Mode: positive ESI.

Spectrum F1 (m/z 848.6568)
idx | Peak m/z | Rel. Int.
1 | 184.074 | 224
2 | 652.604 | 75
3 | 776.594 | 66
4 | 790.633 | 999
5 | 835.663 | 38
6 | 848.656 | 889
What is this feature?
Best ion formula, uncertain: C50H91NO7P+. A better scan would help confirm this. RT = 460 s

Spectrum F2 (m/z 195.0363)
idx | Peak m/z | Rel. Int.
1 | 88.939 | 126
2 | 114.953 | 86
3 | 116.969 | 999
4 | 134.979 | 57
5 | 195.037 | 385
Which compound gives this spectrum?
Likely inorganic or metal-containing ion. RT = 468 s

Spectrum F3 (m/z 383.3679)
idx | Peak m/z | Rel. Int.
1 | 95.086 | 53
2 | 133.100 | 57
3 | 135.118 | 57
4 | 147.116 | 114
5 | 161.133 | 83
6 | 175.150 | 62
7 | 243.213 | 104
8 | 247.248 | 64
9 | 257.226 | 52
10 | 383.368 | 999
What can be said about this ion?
Ion formula C28H47+; adduct and structure open. A better scan would help confirm this. RT = 534 s

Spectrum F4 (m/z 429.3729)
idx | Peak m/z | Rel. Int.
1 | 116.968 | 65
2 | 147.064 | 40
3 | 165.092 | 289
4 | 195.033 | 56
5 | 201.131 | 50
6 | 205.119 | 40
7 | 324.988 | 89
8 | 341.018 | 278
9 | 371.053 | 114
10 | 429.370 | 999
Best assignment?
Ion formula C29H49O2+; adduct and structure open. RT = 534 s

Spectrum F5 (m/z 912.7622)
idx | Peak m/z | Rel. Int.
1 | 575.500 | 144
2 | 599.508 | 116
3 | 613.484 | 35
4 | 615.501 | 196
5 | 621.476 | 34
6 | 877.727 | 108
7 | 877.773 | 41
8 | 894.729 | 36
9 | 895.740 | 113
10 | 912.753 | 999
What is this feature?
Precursor loses H2O + NH3 to 877.727. Formula: undetermined. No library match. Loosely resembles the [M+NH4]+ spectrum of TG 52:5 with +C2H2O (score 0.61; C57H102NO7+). RT = 545 s

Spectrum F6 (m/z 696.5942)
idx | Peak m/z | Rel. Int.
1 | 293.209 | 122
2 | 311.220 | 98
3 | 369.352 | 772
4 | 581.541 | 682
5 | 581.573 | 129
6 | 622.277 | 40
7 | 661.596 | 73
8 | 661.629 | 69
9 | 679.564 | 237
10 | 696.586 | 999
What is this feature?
Precursor loses NH3 to 679.564. Formula candidates: C45H78NO4+ (score 0.57, explains 76%). If C45H78NO4+: main product ions: 679.564 C45H75O4+, 369.352 C27H45+, 311.220 C18H31O4+, 293.209 C18H29O3+. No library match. RT = 557 s

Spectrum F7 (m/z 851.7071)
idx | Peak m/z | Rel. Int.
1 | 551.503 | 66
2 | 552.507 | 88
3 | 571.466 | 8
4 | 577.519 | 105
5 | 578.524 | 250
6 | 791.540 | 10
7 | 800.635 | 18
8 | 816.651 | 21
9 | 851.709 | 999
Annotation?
Best ion formula, uncertain: C53H96NaO6+. RT = 685 s

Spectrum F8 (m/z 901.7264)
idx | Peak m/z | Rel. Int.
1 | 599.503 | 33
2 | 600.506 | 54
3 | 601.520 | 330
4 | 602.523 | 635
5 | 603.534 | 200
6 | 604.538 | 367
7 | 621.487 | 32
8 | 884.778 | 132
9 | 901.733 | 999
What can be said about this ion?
Best ion formula, uncertain: C57H98NaO6+. The call may need more than this one scan. RT = 757 s

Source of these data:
Organism listed for the study: Homo sapiens/Rattus norvegicus
Method: QTOF positive mode
Project: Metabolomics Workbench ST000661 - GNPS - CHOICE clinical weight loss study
